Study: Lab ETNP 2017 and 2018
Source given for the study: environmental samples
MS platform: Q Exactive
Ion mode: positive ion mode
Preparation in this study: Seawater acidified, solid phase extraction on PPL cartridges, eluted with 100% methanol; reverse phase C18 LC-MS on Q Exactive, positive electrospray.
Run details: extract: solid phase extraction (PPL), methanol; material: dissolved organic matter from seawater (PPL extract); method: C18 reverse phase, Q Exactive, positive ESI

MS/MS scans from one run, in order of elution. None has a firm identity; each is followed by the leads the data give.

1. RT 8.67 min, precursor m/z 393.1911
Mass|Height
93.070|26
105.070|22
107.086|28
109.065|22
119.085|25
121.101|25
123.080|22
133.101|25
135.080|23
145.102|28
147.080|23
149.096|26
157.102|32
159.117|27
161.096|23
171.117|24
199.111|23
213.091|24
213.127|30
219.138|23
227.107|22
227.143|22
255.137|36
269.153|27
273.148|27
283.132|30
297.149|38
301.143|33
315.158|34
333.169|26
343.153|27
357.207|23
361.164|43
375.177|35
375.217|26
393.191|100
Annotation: Ion C21H29O7+, likely [M+H]+ of C21H28O7; structure open. Confidence 0.84.
Peak assignments: 93.070 = C7H9+; 105.070 = C8H9+; 107.086 = C8H11+; 109.065 = C7H9O+; 119.085 = C9H11+; 121.101 = C9H13+; 123.080 = C8H11O+; 133.101 = C10H13+; 135.080 = C9H11O+; 145.102 = C11H13+; 147.080 = C10H11O+; 149.096 = C10H13O+; 157.102 = C12H13+; 159.117 = C12H15+; 161.096 = C11H13O+; 171.117 = C13H15+; 199.111 = C14H15O+; 213.091 = C14H13O2+; 213.127 = C15H17O+; 219.138 = C14H19O2+; 227.107 = C15H15O2+; 227.143 = C16H19O+; 255.137 = C17H19O2+; 269.153 = C18H21O2+; 273.148 = C17H21O3+; 283.132 = C18H19O3+; 297.149 = C19H21O3+; 301.143 = C18H21O4+; 315.158 = C19H23O4+; 333.169 = C19H25O5+; 343.153 = C20H23O5+; 361.164 = C20H25O6+; 393.191 = C21H29O7+ (precursor)

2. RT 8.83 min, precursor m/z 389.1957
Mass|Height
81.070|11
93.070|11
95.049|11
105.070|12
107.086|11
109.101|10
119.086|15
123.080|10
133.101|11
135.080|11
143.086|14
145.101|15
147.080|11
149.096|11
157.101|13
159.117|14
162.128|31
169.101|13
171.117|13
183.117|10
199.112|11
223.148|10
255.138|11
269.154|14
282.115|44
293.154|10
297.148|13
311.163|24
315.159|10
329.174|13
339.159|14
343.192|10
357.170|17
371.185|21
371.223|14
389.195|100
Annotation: Best ion formula, uncertain: C22H29O6+. Confidence 0.84.
Peak assignments: 81.070 = C6H9+; 93.070 = C7H9+; 95.049 = C6H7O+; 105.070 = C8H9+; 107.086 = C8H11+; 109.101 = C8H13+; 119.086 = C9H11+; 123.080 = C8H11O+; 133.101 = C10H13+; 135.080 = C9H11O+; 143.086 = C11H11+; 145.101 = C11H13+; 147.080 = C10H11O+; 149.096 = C10H13O+; 157.101 = C12H13+; 159.117 = C12H15+; 169.101 = C13H13+; 171.117 = C13H15+; 183.117 = C14H15+; 199.112 = C14H15O+; 223.148 = C17H19+; 255.138 = C17H19O2+; 269.154 = C18H21O2+; 293.154 = C20H21O2+; 297.148 = C19H21O3+; 311.163 = C20H23O3+; 315.159 = C19H23O4+; 329.174 = C20H25O4+; 339.159 = C21H23O4+; 343.192 = C21H27O4+; 357.170 = C21H25O5+; 371.185 = C22H27O5+; 389.195 = C22H29O6+ (precursor)

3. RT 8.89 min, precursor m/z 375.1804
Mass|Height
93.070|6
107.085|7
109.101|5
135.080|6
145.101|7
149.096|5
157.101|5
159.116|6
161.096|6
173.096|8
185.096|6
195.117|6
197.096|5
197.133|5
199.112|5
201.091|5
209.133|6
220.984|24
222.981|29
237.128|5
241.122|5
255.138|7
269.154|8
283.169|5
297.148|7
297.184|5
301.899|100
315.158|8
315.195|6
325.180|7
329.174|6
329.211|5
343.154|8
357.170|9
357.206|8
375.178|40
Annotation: Best ion formula, uncertain: C21H27O6+. Much of the strong signal is not assigned to this ion.

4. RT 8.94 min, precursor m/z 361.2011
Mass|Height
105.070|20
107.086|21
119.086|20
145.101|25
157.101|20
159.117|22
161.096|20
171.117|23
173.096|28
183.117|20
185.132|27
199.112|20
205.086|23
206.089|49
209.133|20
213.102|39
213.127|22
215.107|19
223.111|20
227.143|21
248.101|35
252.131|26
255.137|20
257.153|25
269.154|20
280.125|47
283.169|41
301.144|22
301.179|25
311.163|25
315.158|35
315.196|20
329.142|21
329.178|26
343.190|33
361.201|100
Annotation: Composition C21H29O5+; not identified further. Confidence 0.97.
Peak assignments: 105.070 = C8H9+; 107.086 = C8H11+; 119.086 = C9H11+; 145.101 = C11H13+; 157.101 = C12H13+; 159.117 = C12H15+; 161.096 = C11H13O+; 171.117 = C13H15+; 173.096 = C12H13O+; 183.117 = C14H15+; 185.132 = C14H17+; 199.112 = C14H15O+; 205.086 = C12H13O3+; 209.133 = C16H17+; 213.127 = C15H17O+; 215.107 = C14H15O2+; 227.143 = C16H19O+; 255.137 = C17H19O2+; 257.153 = C17H21O2+; 269.154 = C18H21O2+; 283.169 = C19H23O2+; 301.144 = C18H21O4+; 301.179 = C19H25O3+; 311.163 = C20H23O3+; 315.158 = C19H23O4+; 315.196 = C20H27O3+; 343.190 = C21H27O4+; 361.201 = C21H29O5+ (precursor)

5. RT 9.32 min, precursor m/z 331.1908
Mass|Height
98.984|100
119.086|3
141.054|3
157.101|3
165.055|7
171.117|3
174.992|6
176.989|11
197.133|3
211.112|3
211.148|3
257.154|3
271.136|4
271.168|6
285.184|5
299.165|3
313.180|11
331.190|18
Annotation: Composition C20H27O4+; not identified further. Much of the strong signal is not assigned to this ion.

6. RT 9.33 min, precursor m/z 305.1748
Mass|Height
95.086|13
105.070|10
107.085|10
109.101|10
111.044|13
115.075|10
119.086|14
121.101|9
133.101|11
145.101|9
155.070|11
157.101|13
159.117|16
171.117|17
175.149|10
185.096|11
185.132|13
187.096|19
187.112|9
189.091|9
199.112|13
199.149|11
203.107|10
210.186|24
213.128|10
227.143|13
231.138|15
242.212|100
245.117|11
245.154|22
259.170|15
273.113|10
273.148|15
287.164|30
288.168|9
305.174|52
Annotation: Composition C18H25O4+; not identified further. Confidence 0.99.
Peak assignments: 95.086 = C7H11+; 105.070 = C8H9+; 107.085 = C8H11+; 109.101 = C8H13+; 111.044 = C6H7O2+; 115.075 = C6H11O2+; 119.086 = C9H11+; 121.101 = C9H13+; 133.101 = C10H13+; 145.101 = C11H13+; 155.070 = C8H11O3+; 157.101 = C12H13+; 159.117 = C12H15+; 171.117 = C13H15+; 175.149 = C13H19+; 185.096 = C13H13O+; 185.132 = C14H17+; 187.096 = C9H15O4+; 187.112 = C13H15O+; 189.091 = C12H13O2+; 199.112 = C14H15O+; 199.149 = C15H19+; 203.107 = C13H15O2+; 213.128 = C15H17O+; 227.143 = C16H19O+; 231.138 = C15H19O2+; 245.117 = C15H17O3+; 245.154 = C16H21O2+; 259.170 = C17H23O2+; 273.148 = C17H21O3+; 287.164 = C18H23O3+; 305.174 = C18H25O4+ (precursor)

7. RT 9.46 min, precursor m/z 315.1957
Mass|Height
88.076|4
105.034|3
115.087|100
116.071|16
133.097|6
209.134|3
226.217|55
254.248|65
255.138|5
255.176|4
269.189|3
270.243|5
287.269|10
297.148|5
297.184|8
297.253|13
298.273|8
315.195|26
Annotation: Composition C20H27O3+; not identified further. A better scan would help confirm this. Much of the strong signal is not assigned to this ion.

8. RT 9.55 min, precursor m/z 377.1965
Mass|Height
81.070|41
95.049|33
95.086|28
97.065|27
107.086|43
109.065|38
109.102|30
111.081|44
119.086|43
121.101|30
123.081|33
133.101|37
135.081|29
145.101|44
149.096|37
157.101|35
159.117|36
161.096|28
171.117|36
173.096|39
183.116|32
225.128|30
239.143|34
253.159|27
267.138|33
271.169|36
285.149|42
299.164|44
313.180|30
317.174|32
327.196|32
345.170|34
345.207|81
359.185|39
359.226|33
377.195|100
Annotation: Composition C21H29O6+; not identified further. Confidence 1.00.
Peak assignments: 81.070 = C6H9+; 95.049 = C6H7O+; 95.086 = C7H11+; 97.065 = C6H9O+; 107.086 = C8H11+; 109.065 = C7H9O+; 109.102 = C8H13+; 111.081 = C7H11O+; 119.086 = C9H11+; 121.101 = C9H13+; 123.081 = C8H11O+; 133.101 = C10H13+; 135.081 = C9H11O+; 145.101 = C11H13+; 149.096 = C10H13O+; 157.101 = C12H13+; 159.117 = C12H15+; 161.096 = C11H13O+; 171.117 = C13H15+; 173.096 = C12H13O+; 183.116 = C14H15+; 225.128 = C16H17O+; 239.143 = C17H19O+; 253.159 = C18H21O+; 267.138 = C18H19O2+; 271.169 = C18H23O2+; 285.149 = C18H21O3+; 299.164 = C19H23O3+; 313.180 = C20H25O3+; 317.174 = C19H25O4+; 345.170 = C20H25O5+; 359.185 = C21H27O5+; 377.195 = C21H29O6+ (precursor)
